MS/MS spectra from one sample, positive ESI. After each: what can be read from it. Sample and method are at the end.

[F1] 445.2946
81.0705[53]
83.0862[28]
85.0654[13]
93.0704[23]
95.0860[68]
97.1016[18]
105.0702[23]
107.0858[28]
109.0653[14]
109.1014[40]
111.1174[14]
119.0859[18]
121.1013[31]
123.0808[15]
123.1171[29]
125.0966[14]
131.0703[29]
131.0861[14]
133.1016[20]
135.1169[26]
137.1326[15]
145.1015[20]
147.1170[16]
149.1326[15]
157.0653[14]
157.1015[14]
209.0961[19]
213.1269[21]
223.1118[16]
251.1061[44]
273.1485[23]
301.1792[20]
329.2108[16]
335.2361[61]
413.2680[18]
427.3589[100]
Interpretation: Tentative composition C27H41O5+. RT 670 s.
Peaks:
273.1485 C17H21O3+ (loss of C10H20O2)
223.1118 C16H15O+
209.0961 C15H13O+
157.1015 C12H13+
157.0653 C11H9O+
149.1326 C11H17+
147.1170 C11H15+
145.1015 C11H13+
137.1326 C10H17+
135.1169 C10H15+
131.0861 C10H11+
131.0703 C6H11O3+
125.0966 C8H13O+
123.1171 C9H15+
123.0808 C8H11O+
119.0859 C9H11+
111.1174 C8H15+
109.1014 C8H13+
109.0653 C7H9O+
107.0858 C8H11+
105.0702 C8H9+
97.1016 C7H13+
95.0860 C7H11+
93.0704 C7H9+
85.0654 C5H9O+
83.0862 C6H11+
81.0705 C6H9+

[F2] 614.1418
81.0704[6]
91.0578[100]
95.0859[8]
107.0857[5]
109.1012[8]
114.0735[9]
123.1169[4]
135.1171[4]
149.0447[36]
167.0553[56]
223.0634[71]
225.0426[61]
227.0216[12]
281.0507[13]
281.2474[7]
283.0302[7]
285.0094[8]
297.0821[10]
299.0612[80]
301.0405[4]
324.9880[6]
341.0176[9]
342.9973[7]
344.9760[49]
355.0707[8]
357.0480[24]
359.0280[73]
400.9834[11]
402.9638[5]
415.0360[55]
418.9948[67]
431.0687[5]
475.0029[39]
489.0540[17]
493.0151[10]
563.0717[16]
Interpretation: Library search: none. Formula: undetermined. Low-mass fragments fit 149.0447 C5H9O5+, 109.1012 C8H13+, 95.0859 C7H11+, 81.0704 C6H9+. RT 688 s.

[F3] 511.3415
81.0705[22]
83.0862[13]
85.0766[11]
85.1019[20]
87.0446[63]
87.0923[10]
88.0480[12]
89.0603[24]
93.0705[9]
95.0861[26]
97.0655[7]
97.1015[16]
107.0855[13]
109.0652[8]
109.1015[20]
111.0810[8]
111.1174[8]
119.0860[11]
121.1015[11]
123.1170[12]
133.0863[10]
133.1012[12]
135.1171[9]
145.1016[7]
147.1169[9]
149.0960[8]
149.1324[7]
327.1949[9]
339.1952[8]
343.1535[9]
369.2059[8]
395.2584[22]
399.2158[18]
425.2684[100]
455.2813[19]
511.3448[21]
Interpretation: Tentative composition C32H47O5+. RT 667 s.
Peaks:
511.3448 C32H47O5+ (precursor)
455.2813 C28H39O5+ (loss of C4H8)
425.2684 C27H37O4+ (loss of C5H10O)
395.2584 C26H35O3+ (loss of C6H12O2)
369.2059 C23H29O4+ (loss of C9H18O)
149.1324 C11H17+
149.0960 C10H13O+
147.1169 C11H15+
145.1016 C11H13+
135.1171 C10H15+
123.1170 C9H15+
119.0860 C9H11+
111.1174 C8H15+
111.0810 C7H11O+
109.1015 C8H13+
109.0652 C7H9O+
107.0855 C8H11+
97.1015 C7H13+
97.0655 C6H9O+
95.0861 C7H11+
93.0705 C7H9+
87.0446 C4H7O2+
85.1019 C6H13+
83.0862 C6H11+
81.0705 C6H9+

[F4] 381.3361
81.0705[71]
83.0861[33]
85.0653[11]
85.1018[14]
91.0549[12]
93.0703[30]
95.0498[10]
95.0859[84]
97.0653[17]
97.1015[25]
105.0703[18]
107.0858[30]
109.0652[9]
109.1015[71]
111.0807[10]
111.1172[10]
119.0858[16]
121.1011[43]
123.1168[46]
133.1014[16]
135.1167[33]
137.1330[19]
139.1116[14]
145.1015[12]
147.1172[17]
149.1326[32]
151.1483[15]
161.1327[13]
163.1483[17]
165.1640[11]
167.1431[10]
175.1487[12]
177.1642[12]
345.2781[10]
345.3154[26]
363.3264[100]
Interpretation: A weak lead: FA 24:1;O2, C24H46O4, [M+H-H2O]+. RT 676 s.
Peaks:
363.3264 C24H43O2+ (loss of H2O)
345.3154 C24H41O+ (loss of 2 H2O)
177.1642 C13H21+
175.1487 C13H19+
167.1431 C11H19O+
165.1640 C12H21+
163.1483 C12H19+
161.1327 C12H17+
151.1483 C11H19+
149.1326 C11H17+
147.1172 C11H15+
145.1015 C11H13+
139.1116 C9H15O+
137.1330 C10H17+
135.1167 C10H15+
123.1168 C9H15+
119.0858 C9H11+
111.1172 C8H15+
111.0807 C7H11O+
109.1015 C8H13+
109.0652 C7H9O+
107.0858 C8H11+
105.0703 C8H9+
97.1015 C7H13+
97.0653 C6H9O+
95.0859 C7H11+
95.0498 C6H7O+
93.0703 C7H9+
91.0549 C7H7+
85.1018 C6H13+
85.0653 C5H9O+
83.0861 C6H11+
81.0705 C6H9+

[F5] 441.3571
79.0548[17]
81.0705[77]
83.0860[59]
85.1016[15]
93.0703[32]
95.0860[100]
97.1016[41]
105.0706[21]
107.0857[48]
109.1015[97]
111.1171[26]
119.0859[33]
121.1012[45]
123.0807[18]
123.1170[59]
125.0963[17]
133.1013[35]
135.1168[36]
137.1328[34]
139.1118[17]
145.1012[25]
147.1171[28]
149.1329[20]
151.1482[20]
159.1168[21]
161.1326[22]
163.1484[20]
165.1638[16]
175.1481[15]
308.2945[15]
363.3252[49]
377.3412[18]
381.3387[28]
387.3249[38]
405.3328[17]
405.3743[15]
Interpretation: Ion C26H49O5+, likely [M+H]+ of C26H48O5; structure open. RT 670 s.
Peaks:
175.1481 C13H19+
165.1638 C12H21+
163.1484 C12H19+
161.1326 C12H17+
159.1168 C12H15+
151.1482 C11H19+
149.1329 C11H17+
147.1171 C11H15+
145.1012 C11H13+
139.1118 C9H15O+
137.1328 C10H17+
135.1168 C10H15+
125.0963 C8H13O+
123.1170 C9H15+
123.0807 C8H11O+
119.0859 C9H11+
111.1171 C8H15+
109.1015 C8H13+
107.0857 C8H11+
105.0706 C8H9+
97.1016 C7H13+
95.0860 C7H11+
93.0703 C7H9+
85.1016 C6H13+
83.0860 C6H11+
81.0705 C6H9+
79.0548 C6H7+

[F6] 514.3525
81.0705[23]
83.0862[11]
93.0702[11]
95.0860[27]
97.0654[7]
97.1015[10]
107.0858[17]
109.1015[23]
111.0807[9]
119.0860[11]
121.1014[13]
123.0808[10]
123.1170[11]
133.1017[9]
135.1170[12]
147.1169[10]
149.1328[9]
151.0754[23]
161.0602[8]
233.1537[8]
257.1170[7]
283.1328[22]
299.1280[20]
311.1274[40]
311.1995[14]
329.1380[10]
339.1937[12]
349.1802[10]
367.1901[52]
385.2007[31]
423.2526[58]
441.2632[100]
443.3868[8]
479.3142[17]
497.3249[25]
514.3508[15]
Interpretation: Tentative composition C31H48NO5+. RT 672 s.

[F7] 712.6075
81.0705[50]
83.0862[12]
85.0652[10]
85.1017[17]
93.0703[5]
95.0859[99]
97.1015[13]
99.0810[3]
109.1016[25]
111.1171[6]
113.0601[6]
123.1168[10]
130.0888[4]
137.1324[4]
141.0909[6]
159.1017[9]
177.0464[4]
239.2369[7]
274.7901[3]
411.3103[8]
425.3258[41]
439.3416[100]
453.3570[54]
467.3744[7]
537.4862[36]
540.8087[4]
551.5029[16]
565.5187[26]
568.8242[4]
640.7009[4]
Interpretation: Tentative composition C42H82NO7+. RT 776 s.
Peaks:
467.3744 C28H51O5+
439.3416 C26H47O5+
411.3103 C24H43O5+
239.2369 C16H31O+
159.1017 C8H15O3+
141.0909 C8H13O2+
137.1324 C10H17+
123.1168 C9H15+
113.0601 C6H9O2+
111.1171 C8H15+
109.1016 C8H13+
97.1015 C7H13+
95.0859 C7H11+
93.0703 C7H9+
85.1017 C6H13+
85.0652 C5H9O+
83.0862 C6H11+
81.0705 C6H9+

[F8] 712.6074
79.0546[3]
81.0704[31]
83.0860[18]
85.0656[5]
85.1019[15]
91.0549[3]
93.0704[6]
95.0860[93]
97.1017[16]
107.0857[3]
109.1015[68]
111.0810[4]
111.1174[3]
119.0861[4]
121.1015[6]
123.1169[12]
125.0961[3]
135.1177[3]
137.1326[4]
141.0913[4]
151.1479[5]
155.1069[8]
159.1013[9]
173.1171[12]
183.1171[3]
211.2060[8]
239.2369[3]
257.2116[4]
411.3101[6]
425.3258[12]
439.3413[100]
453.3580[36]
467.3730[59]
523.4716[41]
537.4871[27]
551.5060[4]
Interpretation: Tentative composition C42H82NO7+. RT 703 s.
Peaks:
551.5060 C35H67O4+ (loss of C7H15NO3)
467.3730 C28H51O5+
453.3580 C27H49O5+
257.2116 C15H29O3+
211.2060 C14H27O+
173.1171 C9H17O3+
159.1013 C8H15O3+
155.1069 C9H15O2+
151.1479 C11H19+
141.0913 C8H13O2+
137.1326 C10H17+
123.1169 C9H15+
119.0861 C9H11+
109.1015 C8H13+
97.1017 C7H13+
95.0860 C7H11+
93.0704 C7H9+
85.1019 C6H13+
85.0656 C5H9O+
83.0860 C6H11+
81.0704 C6H9+

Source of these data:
Source given for the study: environmental samples
Mass spectrometer: Q Exactive
Dose: 0 ng
Time: 20 h
Treatment: xenobiotic mix spike
Storage ph: 7
Setting: coastal seawater pier
Material: seawater extracted on PPL resin
Study: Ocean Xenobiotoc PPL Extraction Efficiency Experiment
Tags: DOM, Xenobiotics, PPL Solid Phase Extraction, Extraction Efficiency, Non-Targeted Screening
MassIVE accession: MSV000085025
